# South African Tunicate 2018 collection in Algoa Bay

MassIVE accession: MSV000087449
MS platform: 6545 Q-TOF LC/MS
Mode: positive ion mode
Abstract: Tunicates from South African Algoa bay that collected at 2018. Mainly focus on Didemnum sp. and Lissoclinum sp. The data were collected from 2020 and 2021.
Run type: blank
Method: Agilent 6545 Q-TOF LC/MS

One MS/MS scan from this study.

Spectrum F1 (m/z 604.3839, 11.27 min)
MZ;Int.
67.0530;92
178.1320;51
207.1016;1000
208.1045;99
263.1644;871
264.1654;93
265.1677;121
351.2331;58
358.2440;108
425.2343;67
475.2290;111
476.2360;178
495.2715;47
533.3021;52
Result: Likely formula C34H50O8 ([M+NH4]+, ion C34H54NO8+). A better scan would help confirm this. (p = 0.75).
Possible structures for C34H50O8 [M+NH4]+ (probability): Cc1cc(CCC(=O)OCCOCCOCCOC(=O)CCc2cc(C)c(O)c(C(C)(C)C)c2)cc(C(C)(C)C)c1O, p=30% | Cc1cc(CCC(=O)OCC(O)CCC(O)COC(=O)CCc2cc(C)c(O)c(C(C)(C)C)c2)cc(C(C)(C)C)c1O, p=7% | none of these, p=63%
